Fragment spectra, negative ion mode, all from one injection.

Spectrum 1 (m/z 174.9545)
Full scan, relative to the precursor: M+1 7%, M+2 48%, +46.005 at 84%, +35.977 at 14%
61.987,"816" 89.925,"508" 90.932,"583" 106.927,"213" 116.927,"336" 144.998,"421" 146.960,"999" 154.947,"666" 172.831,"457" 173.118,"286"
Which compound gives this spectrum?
Reads as inorganic or metal-containing ion. Estimated probability 0.80. RT = 593 s CE 24.

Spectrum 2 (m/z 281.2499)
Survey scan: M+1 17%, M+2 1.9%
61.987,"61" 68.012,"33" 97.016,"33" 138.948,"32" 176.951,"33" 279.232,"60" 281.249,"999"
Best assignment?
Composition C18H33O2-; not identified further. A better scan would help confirm this. RT = 589 s CE 24.

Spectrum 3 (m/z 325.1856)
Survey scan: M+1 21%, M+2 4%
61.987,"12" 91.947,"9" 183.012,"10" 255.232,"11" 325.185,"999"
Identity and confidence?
Composition C18H29O3S-; not identified further. A better scan would help confirm this. RT = 588 s CE 24.

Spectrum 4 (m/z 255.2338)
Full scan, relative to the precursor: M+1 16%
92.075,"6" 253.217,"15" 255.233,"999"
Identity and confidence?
Likely formula C16H32O2 ([M-H]-, ion C16H31O2-). RT = 598 s CE 24.

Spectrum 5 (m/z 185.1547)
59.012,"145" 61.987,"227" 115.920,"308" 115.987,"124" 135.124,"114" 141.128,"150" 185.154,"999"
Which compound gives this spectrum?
Best ion formula, uncertain: C11H21O2-. A better scan would help confirm this. The spectrum may be mixed. RT = 582 s CE 24.

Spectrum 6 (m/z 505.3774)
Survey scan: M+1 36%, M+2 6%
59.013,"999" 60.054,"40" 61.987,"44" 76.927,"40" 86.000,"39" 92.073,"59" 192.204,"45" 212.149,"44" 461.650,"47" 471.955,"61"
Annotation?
Ranked ion formulas (unconfirmed): C28H49N4O4- 0.09. RT = 593 s CE 24.

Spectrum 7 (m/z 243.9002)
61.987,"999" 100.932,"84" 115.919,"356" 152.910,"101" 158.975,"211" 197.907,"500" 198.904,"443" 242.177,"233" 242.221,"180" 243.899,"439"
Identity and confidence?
Reads as inorganic or metal-containing ion. Estimated probability 0.80. RT = 579 s CE 24.

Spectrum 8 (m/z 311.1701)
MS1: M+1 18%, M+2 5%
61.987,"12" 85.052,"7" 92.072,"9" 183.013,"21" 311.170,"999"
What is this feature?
Composition C17H27O3S-; not identified further. A better scan would help confirm this. RT = 592 s CE 24.

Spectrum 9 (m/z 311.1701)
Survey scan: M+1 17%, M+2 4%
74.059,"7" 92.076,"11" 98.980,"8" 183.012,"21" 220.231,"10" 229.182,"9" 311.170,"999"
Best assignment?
Best ion formula, uncertain: C17H27O3S-. A better scan would help confirm this. RT = 581 s CE 24.

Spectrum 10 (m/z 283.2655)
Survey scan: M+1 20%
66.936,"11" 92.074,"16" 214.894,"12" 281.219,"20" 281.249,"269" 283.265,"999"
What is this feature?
Likely formula C18H36O2 ([M-H]-, ion C18H35O2-). RT = 577 s CE 24.

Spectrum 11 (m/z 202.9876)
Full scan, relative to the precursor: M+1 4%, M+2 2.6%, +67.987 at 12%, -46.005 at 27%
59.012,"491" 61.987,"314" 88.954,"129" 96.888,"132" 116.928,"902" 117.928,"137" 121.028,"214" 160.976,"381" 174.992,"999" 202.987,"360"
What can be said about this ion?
Mass differences fit CO to 174.992, C2H2O to 160.976. RT = 589 s CE 24.

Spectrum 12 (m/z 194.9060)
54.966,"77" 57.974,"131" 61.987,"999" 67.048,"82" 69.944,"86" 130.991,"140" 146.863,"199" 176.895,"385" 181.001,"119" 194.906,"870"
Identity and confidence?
Reads as inorganic or metal-containing ion. Estimated probability 0.80. RT = 597 s CE 24.

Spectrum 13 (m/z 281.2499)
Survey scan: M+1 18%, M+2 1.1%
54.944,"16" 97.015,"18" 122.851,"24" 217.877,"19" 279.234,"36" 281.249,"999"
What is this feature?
Composition C18H33O2-; not identified further. RT = 578 s CE 24.

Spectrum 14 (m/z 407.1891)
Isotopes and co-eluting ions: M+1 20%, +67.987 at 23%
51.931,"143" 92.072,"212" 92.077,"205" 248.041,"205" 268.995,"201" 325.185,"734" [C18H29O3S- loss of C2H3NaO2] 339.201,"999" [C19H31O3S- loss of CHNaO2]
Annotation?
Best ion formula, uncertain: C20H32NaO5S-. Another ion of the same compound would help confirm this. Estimated probability 0.71. RT = 598 s CE 24.

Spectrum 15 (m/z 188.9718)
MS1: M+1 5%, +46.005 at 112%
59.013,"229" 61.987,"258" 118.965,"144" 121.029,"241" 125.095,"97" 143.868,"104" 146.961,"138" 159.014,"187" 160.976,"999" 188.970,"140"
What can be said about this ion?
Mass differences fit CO to 160.976, C2H2O to 146.961. RT = 586 s CE 24.

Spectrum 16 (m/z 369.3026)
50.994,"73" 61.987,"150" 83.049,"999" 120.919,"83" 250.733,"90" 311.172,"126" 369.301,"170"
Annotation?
Composition C22H41O4-; not identified further. The spectrum may be mixed. RT = 596 s CE 24.

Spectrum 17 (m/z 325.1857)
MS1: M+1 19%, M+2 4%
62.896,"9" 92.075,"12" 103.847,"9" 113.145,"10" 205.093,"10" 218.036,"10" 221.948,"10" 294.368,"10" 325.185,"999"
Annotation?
Composition C18H29O3S-; not identified further. A better scan would help confirm this. RT = 576 s CE 24.

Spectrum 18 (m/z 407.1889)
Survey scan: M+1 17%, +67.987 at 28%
89.976,"236" 150.107,"250" 159.878,"225" 198.213,"232" 325.185,"646" [C18H29O3S- loss of C2H3NaO2] 339.201,"999" [C19H31O3S- loss of CHNaO2]
What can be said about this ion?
Best ion formula, uncertain: C20H32NaO5S-. Another ion of the same compound would help confirm this. Estimated probability 0.61. RT = 587 s CE 24.

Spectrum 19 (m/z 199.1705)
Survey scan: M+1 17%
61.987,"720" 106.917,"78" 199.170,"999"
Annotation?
Reads as inorganic or metal-containing ion. Estimated probability 0.80. RT = 584 s CE 24.

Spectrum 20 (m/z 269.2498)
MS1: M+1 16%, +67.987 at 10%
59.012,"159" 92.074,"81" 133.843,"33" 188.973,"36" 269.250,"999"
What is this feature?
Best ion formula, uncertain: C17H33O2-. RT = 590 s CE 24.

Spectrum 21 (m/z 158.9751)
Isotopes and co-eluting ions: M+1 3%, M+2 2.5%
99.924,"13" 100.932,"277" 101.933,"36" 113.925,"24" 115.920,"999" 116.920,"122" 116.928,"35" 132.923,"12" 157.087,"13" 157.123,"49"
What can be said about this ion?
Reads as inorganic or metal-containing ion. Estimated probability 0.80. RT = 578 s CE 24.

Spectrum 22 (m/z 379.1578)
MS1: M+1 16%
154.062,"149" 236.272,"164" 311.170,"999" [C17H27O3S- loss of CHNaO2]
What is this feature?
Best ion formula, uncertain: C18H28NaO5S-. Another ion of the same compound would help confirm this. Estimated probability 0.61. RT = 586 s CE 24.

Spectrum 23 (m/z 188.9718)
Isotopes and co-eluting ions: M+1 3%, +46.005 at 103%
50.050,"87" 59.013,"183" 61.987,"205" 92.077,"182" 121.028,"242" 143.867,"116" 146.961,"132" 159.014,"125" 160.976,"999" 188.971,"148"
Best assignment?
Mass differences fit CO to 160.976, C2H2O to 146.961. RT = 576 s CE 24.

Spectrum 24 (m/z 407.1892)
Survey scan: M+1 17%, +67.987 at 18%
66.079,"330" 101.046,"298" 106.048,"266" 242.850,"276" 325.185,"999" [C18H29O3S- loss of C2H3NaO2] 339.201,"812" [C19H31O3S- loss of CHNaO2]
Annotation?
Best ion formula, uncertain: C20H32NaO5S-. Another ion of the same compound would help confirm this. Estimated probability 0.56. RT = 576 s CE 24.

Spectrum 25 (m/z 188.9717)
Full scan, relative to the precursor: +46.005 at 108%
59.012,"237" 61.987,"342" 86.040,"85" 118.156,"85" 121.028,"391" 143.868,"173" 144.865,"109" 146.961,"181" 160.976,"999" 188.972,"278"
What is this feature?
Mass differences fit CO to 160.976, C2H2O to 146.961. RT = 597 s CE 24.

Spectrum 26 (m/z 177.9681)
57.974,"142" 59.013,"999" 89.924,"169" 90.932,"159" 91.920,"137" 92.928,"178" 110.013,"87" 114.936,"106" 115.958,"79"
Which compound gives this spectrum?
Reads as inorganic or metal-containing ion. Estimated probability 0.80. RT = 579 s CE 24.

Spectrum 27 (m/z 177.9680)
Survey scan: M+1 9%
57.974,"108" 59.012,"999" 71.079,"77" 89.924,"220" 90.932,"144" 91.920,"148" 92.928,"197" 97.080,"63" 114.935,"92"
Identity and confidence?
Reads as inorganic or metal-containing ion. Estimated probability 0.80. RT = 590 s CE 24.

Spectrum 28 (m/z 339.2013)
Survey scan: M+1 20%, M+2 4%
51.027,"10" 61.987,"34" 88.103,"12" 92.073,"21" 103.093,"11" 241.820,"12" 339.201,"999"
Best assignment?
Best ion formula, uncertain: C19H31O3S-. A better scan would help confirm this. RT = 592 s CE 24.

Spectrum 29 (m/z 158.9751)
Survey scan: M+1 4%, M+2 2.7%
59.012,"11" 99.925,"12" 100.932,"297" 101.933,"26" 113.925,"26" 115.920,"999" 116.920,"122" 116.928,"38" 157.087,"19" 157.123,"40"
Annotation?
Reads as inorganic or metal-containing ion. Estimated probability 0.80. RT = 589 s CE 24.

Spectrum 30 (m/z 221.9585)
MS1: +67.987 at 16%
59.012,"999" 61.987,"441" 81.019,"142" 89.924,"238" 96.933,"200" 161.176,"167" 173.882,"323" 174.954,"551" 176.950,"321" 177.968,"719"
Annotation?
Reads as inorganic or metal-containing ion. Estimated probability 0.80. RT = 593 s CE 24.

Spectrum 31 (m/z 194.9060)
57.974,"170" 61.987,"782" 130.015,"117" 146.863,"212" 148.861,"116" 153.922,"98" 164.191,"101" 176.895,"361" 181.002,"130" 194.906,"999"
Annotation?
Reads as inorganic or metal-containing ion. Estimated probability 0.80. RT = 586 s CE 24.

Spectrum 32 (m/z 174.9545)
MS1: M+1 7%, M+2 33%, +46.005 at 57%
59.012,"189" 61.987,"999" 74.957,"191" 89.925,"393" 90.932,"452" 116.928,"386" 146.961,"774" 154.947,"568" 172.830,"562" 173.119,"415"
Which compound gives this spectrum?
Reads as inorganic or metal-containing ion. Estimated probability 0.80. RT = 582 s CE 24.

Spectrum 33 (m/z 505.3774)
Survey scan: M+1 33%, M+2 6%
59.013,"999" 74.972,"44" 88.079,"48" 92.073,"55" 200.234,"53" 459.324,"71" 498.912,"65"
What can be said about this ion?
Ranked ion formulas (unconfirmed): C28H49N4O4- 0.19. RT = 582 s CE 24.

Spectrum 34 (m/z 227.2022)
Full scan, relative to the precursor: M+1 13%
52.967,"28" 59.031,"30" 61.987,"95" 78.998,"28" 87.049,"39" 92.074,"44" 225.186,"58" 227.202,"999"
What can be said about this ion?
Best ion formula, uncertain: C14H27O2-. A better scan would help confirm this. RT = 580 s CE 24.

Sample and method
Source: Homo sapiens
Mass spectrometer: Thermo Q Exactive Orbitrap
Study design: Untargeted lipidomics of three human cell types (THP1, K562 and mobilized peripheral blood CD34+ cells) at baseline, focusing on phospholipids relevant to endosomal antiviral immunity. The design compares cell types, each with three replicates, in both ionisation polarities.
Sample metadata: genotype: IFITM3 overexpression; strain: THP1; material: cultured cells; chromatography: Reversed phase; ACQUITY UPLC HSS T3 (150 x 2.1mm,1.8um); group: THP1 Oe-IFITM3
Dataset: IFN-inducible phospholipid levels govern endosomal antiviral immunity
Repository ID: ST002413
